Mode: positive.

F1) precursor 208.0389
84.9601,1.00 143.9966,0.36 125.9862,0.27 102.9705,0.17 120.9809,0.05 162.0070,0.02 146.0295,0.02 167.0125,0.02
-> Probably not a sample metabolite as such: calcium adduct ion, CaC7H10N3O2+. Estimated probability 0.80. RT = 8.4 min

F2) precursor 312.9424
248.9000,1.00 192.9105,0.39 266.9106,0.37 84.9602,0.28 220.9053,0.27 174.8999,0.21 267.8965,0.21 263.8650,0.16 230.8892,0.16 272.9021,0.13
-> Likely inorganic or metal-containing ion. Estimated probability 0.80. RT = 8.5 min

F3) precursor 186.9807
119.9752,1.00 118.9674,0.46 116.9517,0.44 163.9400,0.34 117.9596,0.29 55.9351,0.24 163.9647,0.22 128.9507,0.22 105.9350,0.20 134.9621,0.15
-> Likely inorganic or metal-containing ion. Estimated probability 0.80. RT = 8.5 min

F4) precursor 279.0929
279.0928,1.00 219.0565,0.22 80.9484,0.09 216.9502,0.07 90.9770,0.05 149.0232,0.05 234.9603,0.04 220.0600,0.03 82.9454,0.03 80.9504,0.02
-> Composition C18H16OP+; not identified further. A better scan would help confirm this. RT = 8.5 min

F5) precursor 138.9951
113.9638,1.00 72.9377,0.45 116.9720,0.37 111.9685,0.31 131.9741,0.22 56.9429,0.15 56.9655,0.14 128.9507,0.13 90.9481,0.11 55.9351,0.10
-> Likely inorganic or metal-containing ion. Estimated probability 0.80. RT = 8.5 min

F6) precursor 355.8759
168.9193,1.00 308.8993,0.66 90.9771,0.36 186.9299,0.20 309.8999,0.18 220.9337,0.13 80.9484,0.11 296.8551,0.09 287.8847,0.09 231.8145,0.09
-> Likely inorganic or metal-containing ion. Estimated probability 0.80. RT = 8.5 min

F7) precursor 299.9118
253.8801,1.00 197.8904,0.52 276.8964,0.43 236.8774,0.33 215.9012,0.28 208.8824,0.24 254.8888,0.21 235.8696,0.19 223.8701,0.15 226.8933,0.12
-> Likely inorganic or metal-containing ion. Estimated probability 0.80. RT = 8.5 min

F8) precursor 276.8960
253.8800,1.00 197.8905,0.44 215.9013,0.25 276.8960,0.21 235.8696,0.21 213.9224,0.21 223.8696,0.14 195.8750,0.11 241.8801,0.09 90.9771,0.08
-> Likely inorganic or metal-containing ion. Estimated probability 0.80. RT = 8.5 min

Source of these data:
Organism: Homo sapiens
Acquired on: Q Exactive
Material: blood plasma
Dataset: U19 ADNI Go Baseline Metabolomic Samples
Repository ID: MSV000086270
